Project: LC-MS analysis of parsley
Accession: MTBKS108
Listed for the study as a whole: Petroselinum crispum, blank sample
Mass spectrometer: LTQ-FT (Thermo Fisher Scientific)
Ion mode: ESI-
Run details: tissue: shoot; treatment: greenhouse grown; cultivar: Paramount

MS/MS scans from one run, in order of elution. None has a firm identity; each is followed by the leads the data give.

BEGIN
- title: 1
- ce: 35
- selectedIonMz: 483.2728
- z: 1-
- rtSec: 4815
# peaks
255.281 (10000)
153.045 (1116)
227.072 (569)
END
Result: Tentative composition C22H44O9P-. A better scan would help confirm this. Much of the strong signal is not assigned to this ion.

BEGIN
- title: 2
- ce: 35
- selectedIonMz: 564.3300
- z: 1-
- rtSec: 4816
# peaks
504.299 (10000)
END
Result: Tentative composition C27H51NO9P-. A better scan would help confirm this. Much of the strong signal is not assigned to this ion.

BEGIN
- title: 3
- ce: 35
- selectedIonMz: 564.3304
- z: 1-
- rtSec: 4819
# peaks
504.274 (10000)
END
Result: Tentative composition C27H51NO9P-. A better scan would help confirm this. (p = 0.86).
Peak formulas, by exact mass: 504.274 = C24H43NO8P- (loss of C3H8O)

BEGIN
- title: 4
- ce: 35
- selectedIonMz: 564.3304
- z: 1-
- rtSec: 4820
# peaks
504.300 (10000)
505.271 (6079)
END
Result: Tentative composition C27H51NO9P-. A better scan would help confirm this. Much of the strong signal is not assigned to this ion.

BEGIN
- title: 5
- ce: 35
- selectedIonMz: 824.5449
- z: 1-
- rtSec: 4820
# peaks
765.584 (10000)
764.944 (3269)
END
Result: Tentative composition C45H79NO10P-. A better scan would help confirm this. Much of the strong signal is not assigned to this ion.

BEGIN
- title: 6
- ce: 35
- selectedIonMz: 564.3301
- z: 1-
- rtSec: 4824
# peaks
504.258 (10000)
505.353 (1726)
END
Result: Tentative composition C27H51NO9P-. A better scan would help confirm this. Much of the strong signal is not assigned to this ion.

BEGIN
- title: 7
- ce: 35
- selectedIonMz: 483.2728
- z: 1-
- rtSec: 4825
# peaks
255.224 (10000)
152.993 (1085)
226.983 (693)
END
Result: A weak lead: LPG 16:0, C22H45O9P, [M-H]-. (p = 0.65)

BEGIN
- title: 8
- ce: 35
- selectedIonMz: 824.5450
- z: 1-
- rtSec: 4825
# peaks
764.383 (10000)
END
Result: Tentative composition C45H79NO10P-. Much of the strong signal is not assigned to this ion.

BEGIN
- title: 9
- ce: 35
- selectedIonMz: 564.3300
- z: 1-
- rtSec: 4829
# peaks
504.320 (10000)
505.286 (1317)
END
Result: Tentative composition C27H51NO9P-. A better scan would help confirm this.

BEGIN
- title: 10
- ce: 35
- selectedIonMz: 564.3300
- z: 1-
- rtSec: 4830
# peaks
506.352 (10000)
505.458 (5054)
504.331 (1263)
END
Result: Tentative composition C27H51NO9P-. A better scan would help confirm this. Much of the strong signal is not assigned to this ion.

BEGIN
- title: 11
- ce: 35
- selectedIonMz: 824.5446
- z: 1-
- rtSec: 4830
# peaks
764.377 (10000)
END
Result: Tentative composition C45H79NO10P-. Much of the strong signal is not assigned to this ion.

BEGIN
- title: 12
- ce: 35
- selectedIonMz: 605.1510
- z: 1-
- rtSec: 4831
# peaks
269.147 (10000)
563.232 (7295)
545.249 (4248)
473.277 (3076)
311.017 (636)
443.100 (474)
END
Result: Tentative composition C28H29O15-. A better scan would help confirm this. Much of the strong signal is not assigned to this ion.

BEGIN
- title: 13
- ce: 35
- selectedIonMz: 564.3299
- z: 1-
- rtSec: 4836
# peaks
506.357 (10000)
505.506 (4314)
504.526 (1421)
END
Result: Tentative composition C27H51NO9P-. A better scan would help confirm this. Much of the strong signal is not assigned to this ion.

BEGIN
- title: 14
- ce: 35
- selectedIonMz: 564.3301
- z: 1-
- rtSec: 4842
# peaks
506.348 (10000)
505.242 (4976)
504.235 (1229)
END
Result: Tentative composition C27H51NO9P-. A better scan would help confirm this.

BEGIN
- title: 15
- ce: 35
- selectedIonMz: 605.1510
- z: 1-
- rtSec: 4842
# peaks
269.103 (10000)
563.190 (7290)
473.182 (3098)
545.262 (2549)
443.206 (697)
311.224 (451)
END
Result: Tentative composition C28H29O15-. A better scan would help confirm this. (p = 0.84).
Peak formulas, by exact mass: 473.182 = C25H29O9- (loss of C3O6) | 269.103 = C13H17O6-

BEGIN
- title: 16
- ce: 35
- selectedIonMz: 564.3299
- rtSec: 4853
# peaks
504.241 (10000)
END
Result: Tentative composition C27H51NO9P-. A better scan would help confirm this. Much of the strong signal is not assigned to this ion.
